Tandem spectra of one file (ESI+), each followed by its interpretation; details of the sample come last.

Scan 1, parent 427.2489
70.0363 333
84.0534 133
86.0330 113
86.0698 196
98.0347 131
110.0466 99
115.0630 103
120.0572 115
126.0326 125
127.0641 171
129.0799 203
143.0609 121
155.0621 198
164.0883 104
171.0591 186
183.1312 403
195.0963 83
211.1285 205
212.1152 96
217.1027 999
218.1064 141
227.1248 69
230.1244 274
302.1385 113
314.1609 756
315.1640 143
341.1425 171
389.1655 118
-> Fragments with one fitting formula: 143.0609 C9H7N2+, 98.0347 C3H4N3O+. Elutes at 67 s.

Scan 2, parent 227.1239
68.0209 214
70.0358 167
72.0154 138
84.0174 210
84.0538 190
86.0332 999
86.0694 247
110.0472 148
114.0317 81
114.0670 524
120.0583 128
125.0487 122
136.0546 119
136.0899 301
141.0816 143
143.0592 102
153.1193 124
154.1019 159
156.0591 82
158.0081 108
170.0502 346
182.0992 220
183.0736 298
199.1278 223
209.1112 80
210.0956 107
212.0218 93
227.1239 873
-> The ion at 114.0670 would be the monomer if this is a proton-bound dimer. Neutral losses: CO to 199.1278. Elutes at 78 s.

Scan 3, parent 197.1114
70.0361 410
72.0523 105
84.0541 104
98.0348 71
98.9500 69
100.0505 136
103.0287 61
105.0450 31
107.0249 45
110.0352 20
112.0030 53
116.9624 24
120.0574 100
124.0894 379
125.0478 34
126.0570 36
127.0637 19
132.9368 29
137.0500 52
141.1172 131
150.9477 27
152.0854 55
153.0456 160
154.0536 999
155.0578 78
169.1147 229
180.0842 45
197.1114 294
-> Fragments with one fitting formula: 100.0505 C3H6N3O+. Elutes at 83 s.

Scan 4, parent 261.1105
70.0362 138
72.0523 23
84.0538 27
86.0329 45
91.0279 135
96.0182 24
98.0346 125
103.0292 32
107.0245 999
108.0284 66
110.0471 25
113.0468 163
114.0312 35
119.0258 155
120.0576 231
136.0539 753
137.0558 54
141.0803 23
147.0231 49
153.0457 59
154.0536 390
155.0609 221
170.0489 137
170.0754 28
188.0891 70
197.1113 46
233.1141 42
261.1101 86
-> Fragments with one fitting formula: 155.0609 C10H7N2+, 98.0346 C3H4N3O+. Elutes at 85 s.

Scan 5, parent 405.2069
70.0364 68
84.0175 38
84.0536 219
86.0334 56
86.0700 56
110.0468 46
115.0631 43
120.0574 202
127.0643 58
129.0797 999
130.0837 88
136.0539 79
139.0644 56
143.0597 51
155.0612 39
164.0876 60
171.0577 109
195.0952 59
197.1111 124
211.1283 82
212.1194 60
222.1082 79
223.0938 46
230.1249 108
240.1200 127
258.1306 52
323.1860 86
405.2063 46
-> Likely magnesium adduct ion: MgC14H34N2O8Na+. Confidence 0.58. Elutes at 106 s.

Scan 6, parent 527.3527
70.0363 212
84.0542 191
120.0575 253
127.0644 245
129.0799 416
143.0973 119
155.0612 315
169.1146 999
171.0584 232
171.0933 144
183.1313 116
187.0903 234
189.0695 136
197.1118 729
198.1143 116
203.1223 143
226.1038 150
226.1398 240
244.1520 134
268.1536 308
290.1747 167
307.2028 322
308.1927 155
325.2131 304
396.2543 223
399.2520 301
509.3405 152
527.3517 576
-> Neutral losses: H2O to 509.3405. Elutes at 112 s.

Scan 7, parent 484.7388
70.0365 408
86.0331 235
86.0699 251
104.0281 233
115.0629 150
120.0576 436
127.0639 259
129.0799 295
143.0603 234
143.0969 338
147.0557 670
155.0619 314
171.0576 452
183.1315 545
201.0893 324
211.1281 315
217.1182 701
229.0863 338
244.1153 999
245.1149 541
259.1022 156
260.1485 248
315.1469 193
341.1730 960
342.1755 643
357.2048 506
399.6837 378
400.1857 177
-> Fragments with one fitting formula: 143.0603 C9H7N2+. Elutes at 126 s.

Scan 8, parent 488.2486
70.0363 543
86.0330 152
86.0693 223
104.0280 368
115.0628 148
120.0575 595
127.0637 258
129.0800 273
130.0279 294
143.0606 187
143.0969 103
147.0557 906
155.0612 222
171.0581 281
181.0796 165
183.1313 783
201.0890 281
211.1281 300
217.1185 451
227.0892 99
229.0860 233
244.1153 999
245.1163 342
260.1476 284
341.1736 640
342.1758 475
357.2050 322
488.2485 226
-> Fragments with one fitting formula: 143.0606 C9H7N2+. Elutes at 130 s.

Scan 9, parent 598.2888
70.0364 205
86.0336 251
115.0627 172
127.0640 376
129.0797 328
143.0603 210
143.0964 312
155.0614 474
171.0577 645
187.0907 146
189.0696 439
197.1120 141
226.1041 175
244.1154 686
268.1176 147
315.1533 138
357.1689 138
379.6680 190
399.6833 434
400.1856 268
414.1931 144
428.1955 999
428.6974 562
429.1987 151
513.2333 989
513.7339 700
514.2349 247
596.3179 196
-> Fragments with one fitting formula: 143.0603 C9H7N2+. Elutes at 131 s.

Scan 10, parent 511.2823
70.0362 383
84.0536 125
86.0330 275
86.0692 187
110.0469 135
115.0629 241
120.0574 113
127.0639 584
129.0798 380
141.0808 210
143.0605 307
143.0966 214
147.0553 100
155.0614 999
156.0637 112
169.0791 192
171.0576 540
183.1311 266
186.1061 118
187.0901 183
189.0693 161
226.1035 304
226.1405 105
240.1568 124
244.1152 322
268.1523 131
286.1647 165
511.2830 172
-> Fragments with one fitting formula: 143.0605 C9H7N2+. Elutes at 134 s.

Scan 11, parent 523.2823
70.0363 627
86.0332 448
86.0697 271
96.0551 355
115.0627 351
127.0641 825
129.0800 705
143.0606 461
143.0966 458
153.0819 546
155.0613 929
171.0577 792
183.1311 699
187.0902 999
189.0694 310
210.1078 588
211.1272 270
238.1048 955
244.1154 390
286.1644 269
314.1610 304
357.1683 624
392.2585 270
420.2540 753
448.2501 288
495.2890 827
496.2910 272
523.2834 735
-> Neutral losses: C2H5NO2 to 448.2501. Fragments with one fitting formula: 143.0606 C9H7N2+, 96.0551 C4H6N3+. Elutes at 136 s.

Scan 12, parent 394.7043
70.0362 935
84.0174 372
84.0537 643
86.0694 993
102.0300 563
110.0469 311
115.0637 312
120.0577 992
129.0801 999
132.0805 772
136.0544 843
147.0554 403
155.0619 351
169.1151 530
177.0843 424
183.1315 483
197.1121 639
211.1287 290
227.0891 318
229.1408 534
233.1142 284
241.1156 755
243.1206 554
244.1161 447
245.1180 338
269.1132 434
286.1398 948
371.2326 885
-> Fragments with one fitting formula: 132.0805 C9H10N+. Elutes at 155 s.

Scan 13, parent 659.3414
70.0362 99
120.0575 161
129.0803 36
141.0811 224
155.0617 54
169.0784 392
170.0815 39
171.0579 43
183.1320 37
189.0700 39
199.0914 246
217.1185 110 C9H17N2O4+
227.0882 490
228.0912 61
229.1040 170
229.1397 89
245.1135 115 C10H17N2O5+
247.1155 77 C7H15N6O4+
298.1438 73 C18H20NO3+
316.1564 90 C19H18N5+
326.1620 57 C17H20N5O2+
344.1732 999
345.1764 212
413.2114 37
491.2470 144 C19H35N6O9+
492.2496 46
588.3013 33
659.3395 279 C32H47N6O9+ (precursor)
-> Tentative composition C32H47N6O9+. This spectrum alone may not be enough to confirm it. Confidence 0.75. Elutes at 180 s.
Chance of each structure for C32H46N6O9 [M+H]+: CC(N)C(=O)N1CCCC1C(=O)NC(Cc1ccccc1)C(=O)N1CCCC1C(=O)NC(CCC(=O)O)C(=O)NC(C(=O)O)C(C)C (in silico) (15%); none of these (85%)

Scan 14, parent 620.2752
70.0362 109
116.0469 142
120.0575 95
136.0539 119 C3H10N3OS+
167.0630 93 C8H11N2S+
183.1321 53
185.0747 148 C8H13N2OS+
201.1071 103
217.1183 999 C9H17N2O4+
218.1216 154
233.0813 252
244.1526 55
245.1150 621 C13H15N3O2+•
246.1177 107
261.0778 229
263.1270 207 C15H19O4+
337.2150 72 C15H33N2O4S+
340.1235 65 C17H18N5OS+
358.1360 63 C13H20N5O7+
360.1837 257 C17H30NO5S+
361.1862 61
393.9642 63
455.9830 56
475.9905 62
477.9851 102
540.0045 279
558.0153 84
608.3751 66
-> Tentative composition C29H42N5O8S+. This spectrum alone may not be enough to confirm it. Confidence 0.52. Elutes at 183 s.

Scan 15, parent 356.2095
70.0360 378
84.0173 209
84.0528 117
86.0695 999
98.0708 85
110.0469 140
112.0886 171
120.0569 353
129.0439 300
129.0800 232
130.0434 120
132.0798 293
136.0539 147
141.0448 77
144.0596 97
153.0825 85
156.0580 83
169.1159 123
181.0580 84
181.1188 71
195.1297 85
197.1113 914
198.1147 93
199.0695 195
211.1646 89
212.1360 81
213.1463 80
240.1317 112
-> Fragments with one fitting formula: 141.0448 C9H5N2+, 98.0708 C4H8N3+. Elutes at 188 s.

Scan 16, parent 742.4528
127.0642 182
155.0616 491
183.1316 786
184.1349 92
211.1286 999 C7H19N2O5+
212.1316 131
217.1187 125
231.1561 335 C8H19N6O2+
245.1150 144 C11H13N6O+
274.1436 101 C16H20NO3+
284.1281 259 C17H18NO3+
302.1396 251
324.2193 457
325.2219 98
370.2050 126 C11H28N7O7+
371.2019 170
399.1965 299 C27H27O3+
400.1992 82
441.3024 935
442.3054 265
484.2886 287 C21H38N7O6+
485.2921 94
512.2842 324
513.2874 109
597.3749 193 C32H49N6O5+
625.3710 350 C33H49N6O6+
626.3741 155
742.4520 408 C38H60N7O8+ (precursor)
-> Tentative composition C38H60N7O8+. This spectrum alone may not be enough to confirm it. Confidence 0.51. Elutes at 210 s.
Chance of each structure for C38H59N7O8 [M+H]+: CCC(C)C(NC(=O)C(NC(=O)C1CCCN1C(=O)C(Cc1ccccc1)NC(=O)C1CCCN1C(=O)CN)C(C)CC)C(=O)NC(C(=O)O)C(C)C (11%); CCC(C)C(NC(=O)C1CCCN1C(=O)C(Cc1ccccc1)NC(=O)C1CCCN1C(=O)CN)C(=O)NC(CC(C)C)C(=O)NC(C(=O)O)C(C)C (6%); none of these (83%)

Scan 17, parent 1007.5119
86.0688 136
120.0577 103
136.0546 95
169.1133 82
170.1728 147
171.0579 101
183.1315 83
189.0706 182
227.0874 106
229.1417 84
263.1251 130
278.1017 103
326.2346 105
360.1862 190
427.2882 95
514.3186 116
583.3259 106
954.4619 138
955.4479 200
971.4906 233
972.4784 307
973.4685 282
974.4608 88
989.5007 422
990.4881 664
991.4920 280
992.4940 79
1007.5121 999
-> Neutral losses: H2O to 989.5007, 2 H2O to 971.4906. Elutes at 231 s.

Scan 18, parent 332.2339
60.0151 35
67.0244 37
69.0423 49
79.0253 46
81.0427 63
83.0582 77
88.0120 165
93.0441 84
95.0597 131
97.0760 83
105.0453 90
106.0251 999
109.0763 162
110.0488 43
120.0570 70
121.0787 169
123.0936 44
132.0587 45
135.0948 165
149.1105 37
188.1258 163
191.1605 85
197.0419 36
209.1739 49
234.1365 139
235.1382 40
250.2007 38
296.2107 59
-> Fragments with one fitting formula: 109.0763 C6H9N2+, 105.0453 C6H5N2+, 97.0760 C5H9N2+. Elutes at 232 s.

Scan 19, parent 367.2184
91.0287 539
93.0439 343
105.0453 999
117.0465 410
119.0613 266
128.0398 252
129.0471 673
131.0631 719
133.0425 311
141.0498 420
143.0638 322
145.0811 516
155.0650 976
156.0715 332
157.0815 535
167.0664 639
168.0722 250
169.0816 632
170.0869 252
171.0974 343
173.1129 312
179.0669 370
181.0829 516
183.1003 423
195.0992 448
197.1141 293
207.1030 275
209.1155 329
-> Fragments with one fitting formula: 91.0287 C5H3N2+. Elutes at 235 s.

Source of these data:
Organism: Bacillus sp.
Mass spectrometer: impact HD
Medium: TSB
Extract: SPE HLB, 100% MeOH elution
Setting: human skin isolate
Material: culture extract of skin isolate
Study: Human Skin Microbiome Isolates
